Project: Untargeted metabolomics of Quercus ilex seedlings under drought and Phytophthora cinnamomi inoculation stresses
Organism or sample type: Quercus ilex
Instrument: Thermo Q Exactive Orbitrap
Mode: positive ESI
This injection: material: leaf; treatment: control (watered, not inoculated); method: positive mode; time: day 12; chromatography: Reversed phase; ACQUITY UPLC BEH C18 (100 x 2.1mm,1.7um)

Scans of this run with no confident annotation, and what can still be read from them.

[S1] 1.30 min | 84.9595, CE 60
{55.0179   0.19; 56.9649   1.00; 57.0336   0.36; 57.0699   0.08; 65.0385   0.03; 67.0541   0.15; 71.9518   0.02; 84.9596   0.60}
Likely inorganic or metal-containing ion. Confidence 0.80. The spectrum may be mixed.

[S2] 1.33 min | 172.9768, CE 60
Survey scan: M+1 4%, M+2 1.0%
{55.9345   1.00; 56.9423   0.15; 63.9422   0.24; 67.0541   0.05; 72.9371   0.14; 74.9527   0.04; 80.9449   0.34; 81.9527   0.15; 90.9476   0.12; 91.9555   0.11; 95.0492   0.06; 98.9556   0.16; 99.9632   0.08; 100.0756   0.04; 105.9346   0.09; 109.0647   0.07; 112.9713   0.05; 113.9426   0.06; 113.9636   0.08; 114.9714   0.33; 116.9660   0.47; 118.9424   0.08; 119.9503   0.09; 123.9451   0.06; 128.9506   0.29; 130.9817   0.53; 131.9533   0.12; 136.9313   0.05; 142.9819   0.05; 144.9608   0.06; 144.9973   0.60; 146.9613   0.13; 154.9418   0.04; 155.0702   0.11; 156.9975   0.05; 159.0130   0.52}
Likely inorganic or metal-containing ion. Confidence 0.80.

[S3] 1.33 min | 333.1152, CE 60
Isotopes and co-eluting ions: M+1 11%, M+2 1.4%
{55.9345   0.07; 78.9585   0.08; 119.0223   0.10; 140.9943   0.08; 153.0184   0.27 [C7H5O4+]; 171.0628   0.77 [C6H12NaO4+]; 185.0100   0.09; 185.0424   0.13 [C6H10NaO5+]; 307.1079   0.10; 333.1148   1.00 [C12H22NaO9+ (precursor)]}
Tentative composition C12H22NaO9+. Confidence 0.71.

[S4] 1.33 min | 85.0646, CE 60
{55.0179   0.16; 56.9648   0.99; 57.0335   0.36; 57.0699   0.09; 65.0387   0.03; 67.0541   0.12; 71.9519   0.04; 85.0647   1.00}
C5H9O+; most likely C5H8O as [M+H]+. No structure assigned. The spectrum may be mixed.

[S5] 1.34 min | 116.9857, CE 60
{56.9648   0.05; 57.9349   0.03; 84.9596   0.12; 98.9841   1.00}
Likely inorganic or metal-containing ion. Confidence 0.80. The spectrum may be mixed.

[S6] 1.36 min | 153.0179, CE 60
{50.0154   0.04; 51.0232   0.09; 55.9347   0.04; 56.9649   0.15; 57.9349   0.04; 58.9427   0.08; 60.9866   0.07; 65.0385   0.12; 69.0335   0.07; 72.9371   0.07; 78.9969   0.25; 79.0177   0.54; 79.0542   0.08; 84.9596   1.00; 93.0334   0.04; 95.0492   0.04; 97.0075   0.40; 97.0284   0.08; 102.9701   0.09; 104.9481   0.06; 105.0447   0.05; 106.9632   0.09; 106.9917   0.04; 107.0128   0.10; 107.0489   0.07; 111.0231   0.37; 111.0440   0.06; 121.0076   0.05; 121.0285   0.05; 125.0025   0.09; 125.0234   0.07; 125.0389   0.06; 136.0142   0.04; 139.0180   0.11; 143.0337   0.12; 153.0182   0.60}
The ion is C7H5O4+. Some main peaks are unassigned, so the spectrum may be mixed. The spectrum may be mixed.

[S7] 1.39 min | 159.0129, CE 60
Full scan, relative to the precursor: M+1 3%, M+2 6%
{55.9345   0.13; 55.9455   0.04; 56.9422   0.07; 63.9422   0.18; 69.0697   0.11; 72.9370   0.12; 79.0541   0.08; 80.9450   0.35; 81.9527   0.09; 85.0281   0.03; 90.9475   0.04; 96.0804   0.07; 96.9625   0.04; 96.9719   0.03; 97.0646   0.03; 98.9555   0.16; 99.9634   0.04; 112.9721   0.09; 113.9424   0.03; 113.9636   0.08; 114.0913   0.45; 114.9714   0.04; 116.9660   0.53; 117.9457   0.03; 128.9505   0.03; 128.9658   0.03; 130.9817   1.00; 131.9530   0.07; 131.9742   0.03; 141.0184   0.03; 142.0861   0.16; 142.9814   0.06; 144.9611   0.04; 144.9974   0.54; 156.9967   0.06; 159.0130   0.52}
Likely inorganic or metal-containing ion. Confidence 0.80.

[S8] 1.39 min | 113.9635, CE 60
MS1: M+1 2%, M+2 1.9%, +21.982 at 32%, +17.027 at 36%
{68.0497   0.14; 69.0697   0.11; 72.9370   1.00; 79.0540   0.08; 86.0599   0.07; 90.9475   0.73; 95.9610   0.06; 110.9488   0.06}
Probably not a sample metabolite as such: iron adduct ion, FeC2H4NO+. Confidence 0.97.

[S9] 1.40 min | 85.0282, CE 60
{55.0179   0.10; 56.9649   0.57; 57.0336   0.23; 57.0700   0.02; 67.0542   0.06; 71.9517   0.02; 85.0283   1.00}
C4H5O2+; most likely C4H4O2 as [M+H]+. No structure assigned. The spectrum may be mixed.

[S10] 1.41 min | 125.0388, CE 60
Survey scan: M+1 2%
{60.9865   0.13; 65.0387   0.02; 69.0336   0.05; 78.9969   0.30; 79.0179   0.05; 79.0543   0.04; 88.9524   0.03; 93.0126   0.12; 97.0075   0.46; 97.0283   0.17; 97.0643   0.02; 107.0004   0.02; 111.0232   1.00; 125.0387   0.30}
Probably not a sample metabolite as such: aluminium adduct ion, AlC2H10O4+. Confidence 0.86.

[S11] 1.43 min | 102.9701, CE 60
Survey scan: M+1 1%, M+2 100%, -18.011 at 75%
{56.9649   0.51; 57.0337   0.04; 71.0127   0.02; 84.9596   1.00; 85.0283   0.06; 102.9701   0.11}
Precursor loses H2O to 84.9596, CH2O2 to 56.9649. No confident formula. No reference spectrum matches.

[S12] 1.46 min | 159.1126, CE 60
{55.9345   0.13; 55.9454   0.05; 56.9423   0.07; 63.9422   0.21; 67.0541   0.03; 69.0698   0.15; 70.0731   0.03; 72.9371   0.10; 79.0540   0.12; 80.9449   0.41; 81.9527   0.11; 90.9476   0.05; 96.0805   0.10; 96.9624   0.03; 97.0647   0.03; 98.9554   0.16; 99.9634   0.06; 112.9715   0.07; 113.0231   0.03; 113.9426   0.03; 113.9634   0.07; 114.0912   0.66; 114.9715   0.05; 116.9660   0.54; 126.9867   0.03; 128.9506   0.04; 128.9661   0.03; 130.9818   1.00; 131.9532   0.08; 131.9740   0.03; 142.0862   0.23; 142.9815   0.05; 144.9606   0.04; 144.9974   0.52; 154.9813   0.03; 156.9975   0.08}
Tentative composition C7H15N2O2+. Some main peaks are unassigned, so the spectrum may be mixed. The spectrum may be mixed.

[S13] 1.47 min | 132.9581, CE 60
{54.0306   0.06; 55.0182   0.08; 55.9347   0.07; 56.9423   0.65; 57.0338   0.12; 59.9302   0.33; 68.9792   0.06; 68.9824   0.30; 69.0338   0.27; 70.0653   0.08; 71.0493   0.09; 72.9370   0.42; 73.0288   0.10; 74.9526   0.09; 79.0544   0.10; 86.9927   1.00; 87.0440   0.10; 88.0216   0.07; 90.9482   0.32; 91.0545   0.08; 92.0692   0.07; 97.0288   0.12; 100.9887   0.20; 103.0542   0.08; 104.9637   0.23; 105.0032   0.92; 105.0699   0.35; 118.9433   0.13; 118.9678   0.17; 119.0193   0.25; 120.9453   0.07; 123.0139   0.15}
Probably not a sample metabolite as such: iron adduct ion, FeC2H5O3+. This scan alone may not settle the call. Confidence 0.95. The spectrum may be mixed.

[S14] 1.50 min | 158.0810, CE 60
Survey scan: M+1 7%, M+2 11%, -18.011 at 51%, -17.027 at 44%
{55.9345   0.04; 56.9648   0.04; 62.9290   0.03; 63.9423   0.04; 67.0542   0.03; 69.0698   1.00 [C5H9+ loss of C2H3NO3]; 70.0650   0.10 [C4H8N+ loss of C3H4O3]; 72.9370   0.04; 78.9970   0.03; 79.9487   0.04; 80.9449   0.07; 81.9527   0.02; 84.9596   0.20; 95.0488   0.05 [C6H7O+ loss of CH5NO2]; 96.0520   0.03; 97.0075   0.05; 98.9557   0.02; 102.9702   0.04; 105.0445   0.05; 106.9919   0.02; 111.9684   0.04; 112.0472   0.02; 112.0757   0.04 [C6H10NO+ loss of CH2O2]; 112.9654   0.02; 114.0912   0.03; 115.9700   0.08; 116.9659   0.09; 125.0020   0.03; 129.9853   0.09; 130.9819   0.24; 131.9535   0.02; 140.0705   0.43 [C7H10NO2+ loss of H2O]; 141.0549   0.04 [C7H9O3+ loss of NH3]; 144.0011   0.09; 144.9972   0.16; 158.0816   0.04 [C7H12NO3+ (precursor)]}
C7H12NO3+; most likely C7H11NO3 as [M+H]+. No structure assigned. Confidence 0.83.

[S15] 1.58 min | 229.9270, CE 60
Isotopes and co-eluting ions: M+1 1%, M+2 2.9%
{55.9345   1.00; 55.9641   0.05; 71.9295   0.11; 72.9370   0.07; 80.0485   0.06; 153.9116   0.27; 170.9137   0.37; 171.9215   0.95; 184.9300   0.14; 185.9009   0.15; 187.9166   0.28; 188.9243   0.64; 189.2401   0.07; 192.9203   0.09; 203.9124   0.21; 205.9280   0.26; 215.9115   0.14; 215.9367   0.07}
Likely inorganic or metal-containing ion. Confidence 0.80.

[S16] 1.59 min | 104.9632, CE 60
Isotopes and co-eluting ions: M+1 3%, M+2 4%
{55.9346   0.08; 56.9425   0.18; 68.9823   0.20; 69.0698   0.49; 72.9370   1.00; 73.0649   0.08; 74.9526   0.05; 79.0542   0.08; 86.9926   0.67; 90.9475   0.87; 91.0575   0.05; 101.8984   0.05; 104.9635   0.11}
Likely inorganic or metal-containing ion. Confidence 0.80.
